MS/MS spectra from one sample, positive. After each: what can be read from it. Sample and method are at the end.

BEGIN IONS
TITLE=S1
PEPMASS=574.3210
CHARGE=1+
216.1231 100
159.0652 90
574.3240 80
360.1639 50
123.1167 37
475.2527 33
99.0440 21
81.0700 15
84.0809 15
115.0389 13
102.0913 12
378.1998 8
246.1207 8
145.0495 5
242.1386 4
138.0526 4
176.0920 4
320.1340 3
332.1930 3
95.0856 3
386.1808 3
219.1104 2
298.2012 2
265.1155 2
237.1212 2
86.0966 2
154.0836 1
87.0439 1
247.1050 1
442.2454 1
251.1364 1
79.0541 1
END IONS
Tentative formulas, best first: C28H48NO11+ (score 0.79, explains 91%). If C28H48NO11+: assigned ions: 475.2527 C23H39O10+, 360.1639 C16H26NO8+, 242.1386 C12H20NO4+, 216.1231 C10H18NO4+, 159.0652 C7H11O4+, 145.0495 C6H9O4+, 123.1167 C9H15+, 115.0389 C5H7O3+, 99.0440 C5H7O2+, 81.0700 C6H9+. RT = 2.9 min

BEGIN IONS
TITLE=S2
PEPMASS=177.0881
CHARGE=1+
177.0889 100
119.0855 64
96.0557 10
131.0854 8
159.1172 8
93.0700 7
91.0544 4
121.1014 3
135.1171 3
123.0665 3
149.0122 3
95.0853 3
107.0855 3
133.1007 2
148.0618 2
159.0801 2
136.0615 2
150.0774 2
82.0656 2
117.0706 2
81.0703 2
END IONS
Small ions: 121.1014 C9H13+, 96.0557 C4H6N3+, 93.0700 C7H9+. RT = 3.3 min

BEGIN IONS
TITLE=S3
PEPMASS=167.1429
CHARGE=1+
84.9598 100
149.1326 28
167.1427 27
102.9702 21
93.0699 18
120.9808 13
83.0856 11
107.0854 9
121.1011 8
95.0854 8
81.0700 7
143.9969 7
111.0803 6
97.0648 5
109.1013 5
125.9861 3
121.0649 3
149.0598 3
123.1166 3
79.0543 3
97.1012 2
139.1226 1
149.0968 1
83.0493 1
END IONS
Ion formula C11H19O+; adduct and structure open. Some main peaks are unassigned, so the spectrum may be mixed. RT = 5.7 min

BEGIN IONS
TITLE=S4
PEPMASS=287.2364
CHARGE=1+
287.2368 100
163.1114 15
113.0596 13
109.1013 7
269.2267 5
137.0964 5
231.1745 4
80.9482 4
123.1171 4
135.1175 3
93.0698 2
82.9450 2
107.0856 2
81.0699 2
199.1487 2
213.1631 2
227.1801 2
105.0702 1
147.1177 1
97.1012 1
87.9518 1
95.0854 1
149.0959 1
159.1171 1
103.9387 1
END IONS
C20H31O+; most likely C20H30O as [M+H]+. No structure assigned. (p = 0.87). RT = 6.3 min.
Annotated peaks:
  287.2368 = C20H31O+ (precursor)
  269.2267 = C20H29+
  231.1745 = C16H23O+
  227.1801 = C17H23+
  213.1631 = C16H21+
  199.1487 = C15H19+
  163.1114 = C11H15O+
  159.1171 = C12H15+
  149.0959 = C10H13O+
  147.1177 = C11H15+
  137.0964 = C9H13O+
  135.1175 = C10H15+
  123.1171 = C9H15+
  109.1013 = C8H13+
  107.0856 = C8H11+
  105.0702 = C8H9+
  97.1012 = C7H13+
  95.0854 = C7H11+
  93.0698 = C7H9+
  81.0699 = C6H9+

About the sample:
Source: Homo sapiens
Instrument: Q Exactive
Clinical group: no disease reported
Extract: methanol-water (1:1)
Material: tooth powder
Method: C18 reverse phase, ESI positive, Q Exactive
Project: phase2 1000 teeth
MassIVE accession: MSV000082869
